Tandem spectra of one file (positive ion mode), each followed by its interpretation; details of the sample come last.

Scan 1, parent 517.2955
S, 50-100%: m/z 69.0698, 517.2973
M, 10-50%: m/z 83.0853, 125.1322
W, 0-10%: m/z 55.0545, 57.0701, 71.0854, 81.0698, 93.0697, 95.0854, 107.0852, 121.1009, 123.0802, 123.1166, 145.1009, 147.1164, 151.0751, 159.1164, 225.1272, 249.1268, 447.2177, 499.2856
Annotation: Fragments with one fitting formula: 159.1164 C12H15+, 151.0751 C9H11O2+, 147.1164 C11H15+, 145.1009 C11H13+, 125.1322 C9H17+, 123.1166 C9H15+, 123.0802 C8H11O+, 107.0852 C8H11+, 95.0854 C7H11+, 93.0697 C7H9+, 83.0853 C6H11+, 81.0698 C6H9+, 71.0854 C5H11+, 69.0698 C5H9+, 57.0701 C4H9+, 55.0545 C4H7+. Candidate ion formulas, none certain: C21H45N2O12+ 0.29. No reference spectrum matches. Observed at 304 s.

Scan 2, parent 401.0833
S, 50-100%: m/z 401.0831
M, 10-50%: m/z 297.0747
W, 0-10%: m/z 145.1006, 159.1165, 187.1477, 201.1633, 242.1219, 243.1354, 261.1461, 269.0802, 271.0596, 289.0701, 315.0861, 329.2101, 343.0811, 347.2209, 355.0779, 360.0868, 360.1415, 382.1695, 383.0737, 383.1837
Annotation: Ion formula probably C18H18NaO9+. Observed at 235 s.
Peak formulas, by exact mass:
- 145.1006: C11H13+
- 159.1165: C12H15+
- 269.0802: C16H13O4+ (loss of C2H5NaO5)
- 271.0596: C15H11O5+ (loss of C3H7NaO4)
- 289.0701: C15H13O6+ (loss of C3H5NaO3)
- 297.0747: C17H13O5+ (loss of CH5NaO4)
- 315.0861: C17H15O6+ (loss of CH3NaO3)
- 343.0811: C18H15O7+ (loss of H3NaO2)
- 355.0779: C17H16NaO7+ (loss of CH2O2)
- 383.0737: C18H16NaO8+ (loss of H2O)
- 401.0831: C18H18NaO9+ precursor

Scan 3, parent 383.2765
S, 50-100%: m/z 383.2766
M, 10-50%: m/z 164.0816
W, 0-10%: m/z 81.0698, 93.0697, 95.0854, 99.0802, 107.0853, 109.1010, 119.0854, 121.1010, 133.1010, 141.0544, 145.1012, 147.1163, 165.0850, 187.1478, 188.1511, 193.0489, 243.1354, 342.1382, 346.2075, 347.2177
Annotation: Fragments with one fitting formula: 147.1163 C11H15+, 145.1012 C11H13+, 141.0544 C7H9O3+, 133.1010 C10H13+, 119.0854 C9H11+, 109.1010 C8H13+, 107.0853 C8H11+, 99.0802 C6H11O+, 95.0854 C7H11+, 93.0697 C7H9+, 81.0698 C6H9+. No formula scored well. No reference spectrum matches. Observed at 267 s.

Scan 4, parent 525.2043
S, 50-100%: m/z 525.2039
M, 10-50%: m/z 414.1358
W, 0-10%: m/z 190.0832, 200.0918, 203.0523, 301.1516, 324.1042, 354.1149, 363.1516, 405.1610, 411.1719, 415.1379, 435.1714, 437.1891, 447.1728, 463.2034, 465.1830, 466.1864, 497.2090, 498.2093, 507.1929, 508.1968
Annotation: Mass differences fit H2O to 507.1929, CO to 497.2090, C2H4O2 to 465.1830. Candidate ion formulas, none certain: C28H33N2O6S+ 0.31; C22H34N2NaO11+ 0.09. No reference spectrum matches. Observed at 227 s.

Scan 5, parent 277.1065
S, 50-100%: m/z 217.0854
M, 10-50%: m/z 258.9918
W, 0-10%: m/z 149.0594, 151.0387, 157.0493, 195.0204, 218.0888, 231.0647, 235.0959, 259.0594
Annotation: Likely formula C15H16O5 ([M+H]+, ion C15H17O5+). Observed at 256 s.
Peak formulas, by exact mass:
- 151.0387: C8H7O3+ (loss of C7H10O2)
- 217.0854: C13H13O3+ (loss of C2H4O2)
- 235.0959: C13H15O4+ (loss of C2H2O)

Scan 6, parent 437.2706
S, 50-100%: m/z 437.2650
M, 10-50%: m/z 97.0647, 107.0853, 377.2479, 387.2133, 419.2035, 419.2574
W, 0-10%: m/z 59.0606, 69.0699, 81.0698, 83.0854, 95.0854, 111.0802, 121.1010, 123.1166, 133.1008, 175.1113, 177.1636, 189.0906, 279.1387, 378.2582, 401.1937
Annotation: Fragments with one fitting formula: 133.1008 C10H13+, 123.1166 C9H15+, 111.0802 C7H11O+, 107.0853 C8H11+, 97.0647 C6H9O+, 95.0854 C7H11+, 83.0854 C6H11+, 81.0698 C6H9+, 69.0699 C5H9+, 59.0606 C2H7N2+. No formula scored well. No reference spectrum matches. Observed at 288 s.

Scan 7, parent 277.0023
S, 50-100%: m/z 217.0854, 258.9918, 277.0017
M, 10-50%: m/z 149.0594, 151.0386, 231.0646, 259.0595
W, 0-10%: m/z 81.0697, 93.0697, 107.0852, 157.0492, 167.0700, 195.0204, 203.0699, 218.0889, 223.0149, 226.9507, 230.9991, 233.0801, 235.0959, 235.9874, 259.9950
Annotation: Mass differences fit H2O to 258.9918. No formula scored well. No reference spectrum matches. Observed at 258 s.

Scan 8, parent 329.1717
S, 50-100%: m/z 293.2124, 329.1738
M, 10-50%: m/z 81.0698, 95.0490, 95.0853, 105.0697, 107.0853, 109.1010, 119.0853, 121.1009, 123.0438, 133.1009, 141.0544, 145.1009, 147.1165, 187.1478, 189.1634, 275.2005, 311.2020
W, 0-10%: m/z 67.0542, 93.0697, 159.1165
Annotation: Fragments with one fitting formula: 159.1165 C12H15+, 147.1165 C11H15+, 145.1009 C11H13+, 141.0544 C7H9O3+, 133.1009 C10H13+, 123.0438 C7H7O2+, 119.0853 C9H11+, 109.1010 C8H13+, 107.0853 C8H11+, 105.0697 C8H9+, 95.0853 C7H11+, 95.0490 C6H7O+, 93.0697 C7H9+, 81.0698 C6H9+, 67.0542 C5H7+. No formula scored well. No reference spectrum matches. Observed at 270 s.

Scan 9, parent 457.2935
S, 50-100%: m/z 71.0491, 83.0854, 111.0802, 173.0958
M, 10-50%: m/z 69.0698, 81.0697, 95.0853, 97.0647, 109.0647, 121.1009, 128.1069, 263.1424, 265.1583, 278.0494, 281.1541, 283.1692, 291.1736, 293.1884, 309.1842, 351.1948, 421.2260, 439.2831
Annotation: Mass differences fit H2O to 439.2831. Fragments with one fitting formula: 128.1069 C7H14NO+, 111.0802 C7H11O+, 109.0647 C7H9O+, 97.0647 C6H9O+, 95.0853 C7H11+, 83.0854 C6H11+, 81.0697 C6H9+, 71.0491 C4H7O+, 69.0698 C5H9+. No formula scored well. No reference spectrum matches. Observed at 255 s.

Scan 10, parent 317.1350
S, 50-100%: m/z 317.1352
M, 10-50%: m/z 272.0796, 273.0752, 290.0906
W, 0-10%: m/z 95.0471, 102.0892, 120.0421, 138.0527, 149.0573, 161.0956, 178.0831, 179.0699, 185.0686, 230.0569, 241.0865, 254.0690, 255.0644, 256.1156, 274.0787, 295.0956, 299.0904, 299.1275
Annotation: Likely calcium adduct ion: CaC10H26N2O5Na+. Observed at 252 s.

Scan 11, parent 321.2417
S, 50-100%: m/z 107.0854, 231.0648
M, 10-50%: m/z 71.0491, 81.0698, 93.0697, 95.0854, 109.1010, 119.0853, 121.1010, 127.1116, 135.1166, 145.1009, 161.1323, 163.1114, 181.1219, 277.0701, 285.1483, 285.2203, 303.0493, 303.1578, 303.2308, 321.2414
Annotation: The ion is C20H33O3+. Observed at 268 s.
Peak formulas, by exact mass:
- 71.0491: C4H7O+
- 81.0698: C6H9+
- 93.0697: C7H9+
- 95.0854: C7H11+
- 107.0854: C8H11+
- 109.1010: C8H13+
- 119.0853: C9H11+
- 127.1116: C8H15O+ (loss of C12H18O2)
- 135.1166: C10H15+ (loss of C10H18O3)
- 145.1009: C11H13+ (loss of C9H20O3)
- 161.1323: C12H17+ (loss of C8H16O3)
- 163.1114: C11H15O+ (loss of C9H18O2)
- 181.1219: C11H17O2+ (loss of C9H16O)
- 285.2203: C20H29O+ (loss of 2 H2O)
- 303.2308: C20H31O2+ (loss of H2O)
- 321.2414: C20H33O3+ precursor

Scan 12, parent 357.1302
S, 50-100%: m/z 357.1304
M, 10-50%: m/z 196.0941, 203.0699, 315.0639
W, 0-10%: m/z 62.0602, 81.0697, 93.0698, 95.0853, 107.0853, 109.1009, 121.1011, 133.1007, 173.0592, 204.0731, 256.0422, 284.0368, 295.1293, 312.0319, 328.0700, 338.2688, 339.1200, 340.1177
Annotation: Mass differences fit H2O to 339.1200. Fragments with one fitting formula: 133.1007 C10H13+, 109.1009 C8H13+, 107.0853 C8H11+, 95.0853 C7H11+, 93.0698 C7H9+, 81.0697 C6H9+, 62.0602 C2H8NO+. No formula scored well. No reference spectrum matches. Observed at 271 s.

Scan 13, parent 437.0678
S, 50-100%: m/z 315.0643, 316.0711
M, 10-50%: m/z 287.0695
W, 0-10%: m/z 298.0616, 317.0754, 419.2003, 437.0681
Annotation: Candidate ion formulas, none certain: C15H21N2O9S2+ 0.10. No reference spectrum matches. Observed at 247 s.

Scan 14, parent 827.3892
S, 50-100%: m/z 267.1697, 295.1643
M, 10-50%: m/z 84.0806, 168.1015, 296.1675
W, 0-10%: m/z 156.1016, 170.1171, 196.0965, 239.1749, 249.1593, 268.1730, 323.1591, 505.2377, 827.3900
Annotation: Fragments with one fitting formula: 170.1171 C9H16NO2+, 84.0806 C5H10N+. No formula scored well. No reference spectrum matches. Observed at 301 s.

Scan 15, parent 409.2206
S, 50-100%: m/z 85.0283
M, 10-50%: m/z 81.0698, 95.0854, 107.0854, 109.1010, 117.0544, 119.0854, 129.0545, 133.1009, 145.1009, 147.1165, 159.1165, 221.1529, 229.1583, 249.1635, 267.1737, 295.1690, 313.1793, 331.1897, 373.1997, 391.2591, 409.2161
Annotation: Likely formula C22H32O7 ([M+H]+, ion C22H33O7+). Observed at 292 s.
Peak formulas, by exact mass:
- 81.0698: C6H9+
- 85.0283: C4H5O2+
- 95.0854: C7H11+
- 107.0854: C8H11+
- 109.1010: C8H13+
- 117.0544: C5H9O3+
- 119.0854: C9H11+
- 129.0545: C6H9O3+
- 133.1009: C10H13+
- 145.1009: C11H13+
- 147.1165: C11H15+
- 159.1165: C12H15+
- 221.1529: C14H21O2+ (loss of C8H12O5)
- 229.1583: C16H21O+ (loss of C6H12O6)
- 249.1635: C19H21+ (loss of C3H12O7)
- 267.1737: C19H23O+ (loss of C3H10O6)
- 295.1690: C20H23O2+ (loss of C2H10O5)
- 313.1793: C20H25O3+ (loss of C2H8O4)
- 331.1897: C20H27O4+ (loss of C2H6O3)
- 373.1997: C22H29O5+ (loss of 2 H2O)

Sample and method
Source: Alternaria
Instrument: Q Exactive
Study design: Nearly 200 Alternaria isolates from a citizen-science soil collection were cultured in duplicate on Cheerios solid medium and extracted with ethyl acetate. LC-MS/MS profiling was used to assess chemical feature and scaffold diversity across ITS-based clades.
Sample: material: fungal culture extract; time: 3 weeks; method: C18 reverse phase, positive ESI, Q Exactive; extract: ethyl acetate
Title: Chemical and Genetic Fungal Diversity
MassIVE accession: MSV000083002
